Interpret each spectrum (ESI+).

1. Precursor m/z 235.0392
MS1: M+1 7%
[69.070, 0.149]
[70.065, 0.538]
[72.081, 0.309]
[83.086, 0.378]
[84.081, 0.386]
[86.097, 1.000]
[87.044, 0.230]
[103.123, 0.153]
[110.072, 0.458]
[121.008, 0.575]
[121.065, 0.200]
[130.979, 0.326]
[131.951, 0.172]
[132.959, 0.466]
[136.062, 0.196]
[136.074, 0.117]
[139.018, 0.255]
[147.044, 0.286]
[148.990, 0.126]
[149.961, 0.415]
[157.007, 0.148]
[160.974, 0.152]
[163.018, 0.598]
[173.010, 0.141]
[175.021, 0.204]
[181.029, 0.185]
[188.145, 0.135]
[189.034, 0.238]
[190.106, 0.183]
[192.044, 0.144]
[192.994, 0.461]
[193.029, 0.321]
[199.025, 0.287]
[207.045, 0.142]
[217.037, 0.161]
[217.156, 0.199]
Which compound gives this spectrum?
Losses from the precursor: CO to 207.045, C2H2O to 193.029, CH2O2 to 189.034. Small ions: 136.062 C5H6N5+, 121.065 C8H9O+, 87.044 C4H7O2+, 84.081 C5H10N+, 83.086 C6H11+, 72.081 C4H10N+, 70.065 C4H8N+, 69.070 C5H9+. Commonly read as 136.062 (protonated adenine), 84.081 (lysine or pipecolate immonium), 70.065 (proline immonium), though other structures fit. No formula scored well. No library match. Retention 66 s. Energy setting: 30.

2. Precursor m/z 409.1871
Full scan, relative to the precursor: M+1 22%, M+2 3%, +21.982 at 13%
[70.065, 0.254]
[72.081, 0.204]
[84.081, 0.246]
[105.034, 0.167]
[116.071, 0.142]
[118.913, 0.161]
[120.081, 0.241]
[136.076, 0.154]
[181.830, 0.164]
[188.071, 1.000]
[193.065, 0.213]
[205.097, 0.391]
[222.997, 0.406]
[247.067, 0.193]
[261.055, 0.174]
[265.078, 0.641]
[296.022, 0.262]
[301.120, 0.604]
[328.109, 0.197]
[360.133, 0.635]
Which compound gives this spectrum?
Composition C22H25N4O4+; not identified further. This scan alone may not settle the call. Retention 66 s. Energy setting: 30.

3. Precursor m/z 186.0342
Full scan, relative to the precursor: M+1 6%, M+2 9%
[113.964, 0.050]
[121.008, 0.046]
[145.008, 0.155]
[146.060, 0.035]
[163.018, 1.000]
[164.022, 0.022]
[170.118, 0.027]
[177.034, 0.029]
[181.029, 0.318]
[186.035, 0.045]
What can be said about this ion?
Likely metal adduct ion. Retention 66 s. Energy setting: 30.

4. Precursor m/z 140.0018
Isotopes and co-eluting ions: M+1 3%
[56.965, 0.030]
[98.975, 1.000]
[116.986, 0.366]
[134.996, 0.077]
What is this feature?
Likely inorganic or metal-containing ion. Retention 68 s. Energy setting: 30.

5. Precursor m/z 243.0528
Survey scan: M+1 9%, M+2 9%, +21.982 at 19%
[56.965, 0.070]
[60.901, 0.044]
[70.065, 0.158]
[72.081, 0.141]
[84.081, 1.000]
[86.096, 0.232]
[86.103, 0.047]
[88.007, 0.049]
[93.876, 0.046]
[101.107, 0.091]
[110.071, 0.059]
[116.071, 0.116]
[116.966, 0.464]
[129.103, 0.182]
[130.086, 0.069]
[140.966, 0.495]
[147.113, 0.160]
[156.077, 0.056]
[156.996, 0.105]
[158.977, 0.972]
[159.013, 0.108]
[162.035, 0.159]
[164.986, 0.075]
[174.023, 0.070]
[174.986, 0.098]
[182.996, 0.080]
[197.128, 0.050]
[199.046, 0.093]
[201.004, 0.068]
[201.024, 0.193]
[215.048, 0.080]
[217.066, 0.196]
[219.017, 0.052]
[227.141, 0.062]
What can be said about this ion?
Composition C11H12KN2O2+; not identified further. Another ion of the same compound would help confirm this. Some main peaks are unassigned, so the spectrum may be mixed. Retention 65 s. Energy setting: 30.

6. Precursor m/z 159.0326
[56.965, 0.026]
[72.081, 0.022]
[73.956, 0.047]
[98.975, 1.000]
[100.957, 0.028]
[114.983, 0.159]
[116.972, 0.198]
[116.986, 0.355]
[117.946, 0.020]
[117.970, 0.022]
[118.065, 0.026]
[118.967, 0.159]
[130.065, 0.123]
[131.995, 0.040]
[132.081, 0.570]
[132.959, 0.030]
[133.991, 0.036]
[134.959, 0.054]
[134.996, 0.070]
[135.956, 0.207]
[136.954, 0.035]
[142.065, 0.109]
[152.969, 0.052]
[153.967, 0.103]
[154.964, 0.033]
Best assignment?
Likely inorganic or metal-containing ion. This scan alone may not settle the call. The spectrum may be mixed. Retention 65 s. Energy setting: 30.

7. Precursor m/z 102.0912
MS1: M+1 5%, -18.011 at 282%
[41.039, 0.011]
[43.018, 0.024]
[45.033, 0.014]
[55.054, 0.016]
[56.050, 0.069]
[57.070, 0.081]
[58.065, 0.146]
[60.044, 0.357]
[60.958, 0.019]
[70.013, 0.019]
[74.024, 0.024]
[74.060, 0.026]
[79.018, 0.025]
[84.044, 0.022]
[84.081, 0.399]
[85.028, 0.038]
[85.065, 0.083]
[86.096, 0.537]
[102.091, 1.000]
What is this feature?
Composition C5H12NO+; not identified further. Retention 68 s. Energy setting: 30.
Peaks:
m/z 102.091 precursor
m/z 85.065 C5H9O+
m/z 84.081 C5H10N+
m/z 74.060 C3H8NO+
m/z 60.044 C2H6NO+
m/z 58.065 C3H8N+
m/z 57.070 C4H9+
m/z 56.050 C3H6N+
m/z 43.018 C2H3O+

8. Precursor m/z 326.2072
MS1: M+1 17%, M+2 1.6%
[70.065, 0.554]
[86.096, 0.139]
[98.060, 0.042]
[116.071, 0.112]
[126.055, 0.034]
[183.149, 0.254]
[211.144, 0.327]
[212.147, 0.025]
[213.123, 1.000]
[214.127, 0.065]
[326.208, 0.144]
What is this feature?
[M+H]+ of C16H27N3O4; a weak lead is Ile-Pro-Pro, CCC(C)C(N)C(=O)N1CCCC1C(=O)N1CCCC1C(=O)O or something close to it. Likely class: Polypeptides. Retention 66 s. Energy setting: 30.
Chance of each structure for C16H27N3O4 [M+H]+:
Ile-Pro-Pro, CCC(C)C(N)C(=O)N1CCCC1C(=O)N1CCCC1C(=O)O: 56%
Leu-Pro-Pro, CC(C)CC(N)C(=O)N1CCCC1C(=O)N1CCCC1C(=O)O: 13%
not listed: 31%
Peaks:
m/z 326.208 precursor
m/z 213.123 C10H17N2O3+
m/z 211.144 C11H19N2O2+
m/z 183.149 C10H19N2O+
m/z 116.071 C5H10NO2+
m/z 98.060 C5H8NO+
m/z 86.096 C5H12N+
m/z 70.065 C4H8N+

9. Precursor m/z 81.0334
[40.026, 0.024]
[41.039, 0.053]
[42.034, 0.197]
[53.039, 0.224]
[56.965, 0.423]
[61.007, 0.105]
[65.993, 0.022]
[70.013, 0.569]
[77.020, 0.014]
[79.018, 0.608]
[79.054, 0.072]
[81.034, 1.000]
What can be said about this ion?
Likely formula C5H4O ([M+H]+, ion C5H5O+). The spectrum may be mixed. Retention 67 s. Energy setting: 30.

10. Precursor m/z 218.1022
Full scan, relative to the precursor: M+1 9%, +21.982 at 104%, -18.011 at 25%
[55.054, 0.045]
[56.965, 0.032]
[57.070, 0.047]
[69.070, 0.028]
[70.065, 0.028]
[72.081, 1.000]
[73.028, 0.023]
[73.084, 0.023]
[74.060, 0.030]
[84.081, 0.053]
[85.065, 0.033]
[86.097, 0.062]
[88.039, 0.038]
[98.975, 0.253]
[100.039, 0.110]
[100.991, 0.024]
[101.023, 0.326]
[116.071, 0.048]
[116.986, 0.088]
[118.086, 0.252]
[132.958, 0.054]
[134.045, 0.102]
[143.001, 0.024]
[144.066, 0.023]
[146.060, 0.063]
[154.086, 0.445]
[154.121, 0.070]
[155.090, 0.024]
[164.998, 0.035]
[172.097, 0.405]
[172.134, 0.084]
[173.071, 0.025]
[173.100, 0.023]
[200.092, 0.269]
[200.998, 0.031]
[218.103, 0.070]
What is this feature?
Tentatively 2-(3-carboxypropanoylamino)-3-methylbutanoic acid, CC(C)C(NC(=O)CCC(=O)O)C(=O)O (C9H15NO5, [M+H]+). Likely class: Carboxylic acids and derivatives. Retention 67 s. Energy setting: 30.
Chance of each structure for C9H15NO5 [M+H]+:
2-(3-carboxypropanoylamino)-3-methylbutanoic acid, CC(C)C(NC(=O)CCC(=O)O)C(=O)O: 70%
not listed: 30%
Peaks:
m/z 218.103 precursor
m/z 200.092 C9H14NO4+
m/z 172.097 C8H14NO3+
m/z 154.086 C8H12NO2+
m/z 146.060 C9H8NO+
m/z 134.045 C4H8NO4+
m/z 118.086 C5H12NO2+
m/z 116.071 C5H10NO2+
m/z 101.023 C4H5O3+
m/z 100.039 C4H6NO2+
m/z 86.097 C5H12N+
m/z 84.081 C5H10N+
m/z 72.081 C4H10N+
m/z 57.070 C4H9+
m/z 55.054 C4H7+

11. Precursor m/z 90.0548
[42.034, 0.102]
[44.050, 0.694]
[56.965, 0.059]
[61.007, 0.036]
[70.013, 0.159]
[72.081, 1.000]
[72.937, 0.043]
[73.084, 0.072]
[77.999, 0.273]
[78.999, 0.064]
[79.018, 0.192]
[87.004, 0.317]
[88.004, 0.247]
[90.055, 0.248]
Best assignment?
Composition C3H8NO2+; not identified further. Some main peaks are unassigned, so the spectrum may be mixed. The spectrum may be mixed. Retention 67 s. Energy setting: 30.

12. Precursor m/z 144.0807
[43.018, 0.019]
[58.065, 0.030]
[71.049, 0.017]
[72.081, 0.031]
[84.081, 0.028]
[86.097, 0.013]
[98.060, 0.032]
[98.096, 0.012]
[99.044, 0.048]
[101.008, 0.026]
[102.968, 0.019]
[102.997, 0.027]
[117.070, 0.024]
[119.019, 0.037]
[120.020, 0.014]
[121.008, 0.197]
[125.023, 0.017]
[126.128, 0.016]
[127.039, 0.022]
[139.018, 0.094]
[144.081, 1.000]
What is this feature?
Best ion formula, uncertain: C10H10N+. This spectrum alone may not be enough to confirm it. The spectrum may be mixed. Retention 68 s. Energy setting: 30.

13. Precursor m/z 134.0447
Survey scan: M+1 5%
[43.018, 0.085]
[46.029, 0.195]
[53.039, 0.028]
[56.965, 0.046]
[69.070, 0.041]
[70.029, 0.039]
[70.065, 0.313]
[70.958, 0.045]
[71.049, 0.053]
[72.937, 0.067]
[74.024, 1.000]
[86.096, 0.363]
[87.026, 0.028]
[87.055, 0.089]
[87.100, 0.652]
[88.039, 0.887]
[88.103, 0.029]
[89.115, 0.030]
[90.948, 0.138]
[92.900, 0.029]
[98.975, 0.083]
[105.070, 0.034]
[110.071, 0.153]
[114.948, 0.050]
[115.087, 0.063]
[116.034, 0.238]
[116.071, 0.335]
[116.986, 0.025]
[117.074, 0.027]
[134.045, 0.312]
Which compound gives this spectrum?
Likely Aspartic acid, NC(CC(=O)O)C(=O)O (C4H7NO4, [M+H]+). Retention 67 s. Energy setting: 30.
Chance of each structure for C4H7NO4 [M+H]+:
Aspartic acid, NC(CC(=O)O)C(=O)O: 77%
not listed: 23%
Peaks:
m/z 134.045 precursor
m/z 116.034 C4H6NO3+
m/z 88.039 C3H6NO2+
m/z 74.024 C2H4NO2+
m/z 46.029 CH4NO+
m/z 43.018 C2H3O+

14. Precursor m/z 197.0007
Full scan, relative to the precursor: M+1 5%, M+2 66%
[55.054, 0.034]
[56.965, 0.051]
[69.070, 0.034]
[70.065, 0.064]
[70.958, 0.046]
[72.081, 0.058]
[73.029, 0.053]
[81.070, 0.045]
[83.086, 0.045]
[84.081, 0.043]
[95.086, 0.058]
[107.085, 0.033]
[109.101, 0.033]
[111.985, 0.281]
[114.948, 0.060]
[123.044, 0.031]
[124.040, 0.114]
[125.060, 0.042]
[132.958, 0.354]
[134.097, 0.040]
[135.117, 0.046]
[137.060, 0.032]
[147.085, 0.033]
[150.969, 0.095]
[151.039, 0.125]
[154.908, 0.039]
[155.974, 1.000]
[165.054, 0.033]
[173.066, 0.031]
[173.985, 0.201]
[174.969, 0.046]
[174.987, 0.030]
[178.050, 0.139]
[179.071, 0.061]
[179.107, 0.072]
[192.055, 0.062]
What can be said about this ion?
Likely metal adduct ion. Retention 67 s. Energy setting: 30.

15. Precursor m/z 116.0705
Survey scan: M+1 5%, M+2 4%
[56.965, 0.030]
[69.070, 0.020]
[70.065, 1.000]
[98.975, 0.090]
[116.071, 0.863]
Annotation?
Likely Proline, O=C(O)C1CCCN1 (C5H9NO2, [M+H]+). Likely class: Carboxylic acids and derivatives. Retention 66 s. Energy setting: 30.
Chance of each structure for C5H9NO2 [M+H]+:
Proline, O=C(O)C1CCCN1: 71%
Allylglycine, C=CCC(N)C(=O)O: 3%
not listed: 26%
Peaks:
m/z 116.071 precursor
m/z 70.065 C4H8N+ pyrrolinium (proline/pyrrolidine immonium)

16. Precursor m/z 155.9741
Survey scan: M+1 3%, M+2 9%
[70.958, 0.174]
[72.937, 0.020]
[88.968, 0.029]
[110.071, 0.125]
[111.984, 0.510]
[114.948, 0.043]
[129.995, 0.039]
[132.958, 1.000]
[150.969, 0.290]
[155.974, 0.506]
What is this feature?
Likely inorganic or metal-containing ion. Retention 66 s. Energy setting: 30.

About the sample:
Organism or sample type: Medicago sativa (alfalfa silage)
MS platform: Thermo Orbitrap Exploris 120
Run details: treatment: no inoculation (water spray control); material: alfalfa silage; method: positive mode; chromatography: Reversed phase; Phenomenex Kinetex HILIC (50 x 2.1 mm, 2.6 μm); sample source: CK Silage; factor: No inoculation
Data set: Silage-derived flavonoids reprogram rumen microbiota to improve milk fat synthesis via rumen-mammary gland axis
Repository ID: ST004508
